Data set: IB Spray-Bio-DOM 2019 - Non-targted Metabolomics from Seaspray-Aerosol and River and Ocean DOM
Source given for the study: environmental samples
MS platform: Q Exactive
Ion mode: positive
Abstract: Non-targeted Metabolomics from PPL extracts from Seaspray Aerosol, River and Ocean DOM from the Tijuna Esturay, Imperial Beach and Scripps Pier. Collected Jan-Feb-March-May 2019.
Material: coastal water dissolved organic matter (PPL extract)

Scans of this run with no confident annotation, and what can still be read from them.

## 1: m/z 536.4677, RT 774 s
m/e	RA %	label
81.0701	13	C6H9+
94.0654	9	C6H8N+
95.0858	10	C7H11+
109.1016	9	C8H13+
238.2170	11	C15H28NO+
262.2534	100	C18H32N+
276.2687	9	C19H34N+
280.2640	15	C18H34NO+
299.0627	15
454.4445	13
470.4378	13	C32H56NO+ loss of CH6O3
482.4353	13	C33H56NO+ loss of 3 H2O
500.4481	13	C33H58NO2+ loss of 2 H2O
519.3512	19
Annotation: Probably Cer 33:3;O3, C33H61NO4, as [M+H]+. Estimated probability 0.86.

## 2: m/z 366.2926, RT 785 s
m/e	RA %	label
91.0544	66	C7H7+
238.2533	7	C16H32N+ loss of C7H9Cl
240.2690	11	C16H34N+ loss of C7H7Cl
274.2303	26	C16H33ClN+ loss of C7H8
330.3197	6
366.2940	100	precursor
Annotation: C23H41ClN+; most likely C23H41ClN as [M]+. No structure assigned. Class: Benzene and substituted derivatives. Estimated probability 0.87.
Possible structures for C23H41ClN [M]+ (probability): 11% CCCCCCCCCCCCCC(Cl)[N+](C)(C)Cc1ccccc1 (in silico); 4% CCCCCCCCCCCCC(Cl)C[N+](C)(C)Cc1ccccc1 (in silico); 85% other

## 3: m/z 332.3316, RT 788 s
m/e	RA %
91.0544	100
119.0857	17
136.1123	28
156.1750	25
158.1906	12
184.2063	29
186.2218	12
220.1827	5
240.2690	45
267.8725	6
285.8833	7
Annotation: Candidate ion formulas, none certain: C23H42N+, score 0.70. Under C23H42N+: assigned ions: 240.2690 C16H34N+, 186.2218 C12H28N+, 184.2063 C12H26N+, 158.1906 C10H24N+, 156.1750 C10H22N+, 136.1123 C9H14N+, 119.0857 C9H11+, 91.0544 C7H7+.
